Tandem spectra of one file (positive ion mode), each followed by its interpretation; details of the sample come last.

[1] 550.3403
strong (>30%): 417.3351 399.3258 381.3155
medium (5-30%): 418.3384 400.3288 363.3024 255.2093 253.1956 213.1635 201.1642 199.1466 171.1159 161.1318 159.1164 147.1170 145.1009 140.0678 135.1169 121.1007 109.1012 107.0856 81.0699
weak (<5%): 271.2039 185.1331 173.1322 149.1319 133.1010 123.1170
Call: Ion formula C27H52NO8S+; adduct and structure open. Observed at 271 s.

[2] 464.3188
strong (>30%): 428.2988 [C27H42NOS+] 75.0265 [C3H7S+]
medium (5-30%): 446.3090 [C27H44NO2S+] 429.2983 337.2522 [C24H33O+] 319.2416 [C24H31+] 213.1637 [C16H21+] 209.1322 [C16H17+] 199.1478 [C15H19+] 174.0944 [C8H16NOS+] 147.1172 [C11H15+] 145.1012 [C11H13+] 92.0527 [C3H10NS+]
weak (<5%): 380.2919 338.2548 227.1795 227.1427 212.7533 201.1646 161.1330 159.1166 135.1176 121.1012 119.0859 107.0855 [C8H11+] 95.0860 93.0695 81.0700
Call: [M+H-H2O]+ of C27H47NO4S; best candidate, uncertain: CSCCNC(=O)CCC(C)C1CCC2C3C(O)CC4CC(O)CCC4(C)C3CC(O)C12C. Likely class: Steroids and steroid derivatives. Confidence 0.56. Observed at 271 s.
Structure candidates for C27H47NO4S [M+H-H2O]+, most likely first: CSCCNC(=O)CCC(C)C1CCC2C3C(O)CC4CC(O)CCC4(C)C3CC(O)C12C, p=56% | CSCCNC(=O)CCC(C)C1CCC2C3C(O)C(O)C4CC(O)CCC4(C)C3CCC12C, p=9% | none of these, p=35%

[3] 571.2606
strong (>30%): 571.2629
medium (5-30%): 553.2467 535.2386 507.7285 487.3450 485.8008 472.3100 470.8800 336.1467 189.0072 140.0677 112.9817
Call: Best ion formula, uncertain: C34H36FN2O5+. Observed at 269 s.

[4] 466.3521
strong (>30%): 431.3158 [C27H43O4+] 413.3048 [C27H41O3+]
medium (5-30%): 430.2964 414.3081 395.2939 [C27H39O2+] 227.1794 [C17H23+] 213.1644 [C16H21+] 173.1325 [C13H17+] 159.1167 [C12H15+] 147.1168 [C11H15+] 145.1010 [C11H13+] 119.0855 [C9H11+] 107.0852 [C8H11+] 95.0856 [C7H11+] 93.0698 [C7H9+] 75.0264
weak (<5%): 429.2994 387.2531 255.2105 200.1510 199.1488 185.1313 140.0678 133.1013 [C10H13+] 121.1011 85.0648 81.0700 [C6H9+] 77.0222
Call: Ion C27H48NO5+, likely [M+NH4]+ of C27H44O5; structure open. Confidence 0.81. Observed at 269 s.

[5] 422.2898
strong (>30%): 387.2529 [C24H35O4+] 369.2420 [C24H33O3+] 351.2316 [C24H31O2+]
medium (5-30%): 405.2633 [C24H37O5+] 388.2561 370.2469 352.2347 333.2208 [C24H29O+] 315.2090 241.1582 227.1425 [C16H19O+] 197.1322 [C15H17+] 159.1162 [C12H15+] 145.1007 [C11H13+] 119.0856 [C9H11+] 95.0853 [C7H11+]
weak (<5%): 323.2359 309.1865 245.1524 223.1481 209.1326 171.1172 135.1164 131.0854 121.1010 109.1010 109.0642 81.0697
Call: [M+NH4]+ of C24H36O5; a weak lead is 3a-7,12-diketo-cholanic-acid, CC(CCC(=O)O)C1CCC2C3C(=O)CC4CC(O)CCC4(C)C3CC(=O)C12C or something close to it. Likely class: Steroids and steroid derivatives. Confidence 0.64. Observed at 269 s.
Structure candidates for C24H36O5 [M+NH4]+, most likely first: 3a-7,12-diketo-cholanic-acid, CC(CCC(=O)O)C1CCC2C3C(=O)CC4CC(O)CCC4(C)C3CC(=O)C12C, p=30% | 3alpha-Hydroxy-1,7-dioxo-5beta-cholan-24-oic Acid, CC(CCC(=O)O)C1CCC2C3C(=O)CC4CC(O)CC(=O)C4(C)C3CCC12C, p=5% | CC(CCC(=O)O)C1CCC2C3CC(=O)C4CC(=O)CCC4(C)C3CC(O)C12C, p=3% | none of these, p=62%

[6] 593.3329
strong (>30%): 344.1728 [C19H24N2O4+•] 343.1652 [C19H23N2O4+]
medium (5-30%): 593.3331 [precursor] 469.2561 468.2486 [C26H34N3O5+] 345.1759 285.1592 [C17H21N2O2+]
weak (<5%): 271.1436 180.1019
Call: Ion C33H45N4O6+, likely [M+H]+ of C33H44N4O6; structure open. Likely class: Tetrapyrroles and derivatives. Confidence 0.74. Observed at 270 s.
Structure candidates for C33H44N4O6 [M+H]+, most likely first: CCC1=C(C)C(Cc2[nH]c(C=C3N=C(CC4NC(=O)C(C)C4CC)C(C)=C3CCC(=O)O)c(CCC(=O)O)c2C)NC1=O (in silico), p=16% | none of these, p=84%

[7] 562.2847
strong (>30%): 429.3002 428.2981 337.2521 [C24H33O+] 75.0265 [C3H7S+]
medium (5-30%): 482.3459 [C27H48NO6+] 464.3198 [C27H46NO3S+] 446.3089 430.3034 411.2888 380.2953 [C26H38NO+] 319.2415 [C24H31+] 227.1789 [C17H23+] 227.1432 [C16H19O+] 213.1636 [C16H21+] 209.1326 [C16H17+] 199.1478 [C15H19+] 174.0946 [C8H16NOS+] 159.1169 [C12H15+] 140.0683 92.0528 [C3H10NS+]
weak (<5%): 338.2554 241.1951 [C18H25+] 185.1325 [C14H17+] 147.1170 [C11H15+] 145.1008 [C11H13+] 121.1009 [C9H13+] 107.0854 [C8H11+] 95.0855 [C7H11+]
Call: Ion C27H48NO7S2+, likely [M+H]+ of C27H47NO7S2; structure open. Likely class: Steroids and steroid derivatives. Confidence 0.74. Observed at 270 s.
Structure candidates for C27H47NO7S2 [M+H]+, most likely first: CSCCNC(=O)CCC(C)C1CCC2C3C(O)CC4CC(OS(=O)(=O)O)CCC4(C)C3CC(O)C12C (in silico), p=12% | CSCCNC(=O)CCC(C)C1CCC2C3C(OS(=O)(=O)O)CC4CC(O)CCC4(C)C3CC(O)C12C (in silico), p=4% | none of these, p=84%

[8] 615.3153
strong (>30%): 615.3154 [precursor] 366.1553 [C19H23N2NaO4+•] 313.1506 [C13H21N4O5+] 202.0839 [C10H13NNaO2+] 190.0839 [C9H13NNaO2+] 148.0730 [C7H11NNaO+]
medium (5-30%): 492.2459 [C26H35N3NaO5+] 491.2403 [C28H36NaO6+] 490.2307 [C26H33N3NaO5+] 367.1623 365.1471 327.1660 [C14H23N4O5+] 325.1519 322.1625 [C15H25NNaO5+] 321.1569 315.1665 307.1419 [C17H20N2NaO2+] 281.1614 279.1457 227.1547 [C15H19N2+] 189.0759 [C8H13O5+] 188.0683 [C9H11NNaO2+] 146.0578 [C7H9NNaO+]
weak (<5%): 324.7921 323.1715 288.9048 68.0519
Call: [M+Na]+ of C33H44N4O6; best candidate, uncertain: Urobilinogen, CCC1=C(C)C(Cc2[nH]c(Cc3[nH]c(CC4NC(=O)C(C)=C4CC)c(C)c3CCC(=O)O)c(CCC(=O)O)c2C)NC1=O. Likely class: Tetrapyrroles and derivatives. Confidence 0.63. Observed at 269 s.
Structure candidates for C33H44N4O6 [M+Na]+, most likely first: Urobilinogen, CCC1=C(C)C(Cc2[nH]c(Cc3[nH]c(CC4NC(=O)C(C)=C4CC)c(C)c3CCC(=O)O)c(CCC(=O)O)c2C)NC1=O, p=63% | CCC1=C(C)C(Cc2[nH]c(Cc3[nH]c(CC4NC(=O)C(CC)=C4C)c(C)c3CCC(=O)O)c(CCC(=O)O)c2C)NC1=O, p=4% | none of these, p=33%

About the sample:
Species: Mus musculus
Mass spectrometer: Q Exactive
Preparation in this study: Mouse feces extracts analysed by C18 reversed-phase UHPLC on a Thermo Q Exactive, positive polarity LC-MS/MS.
Material: feces
Medium: low-fat diet
Genotype: wild type
Dataset: SEED - Fpr1
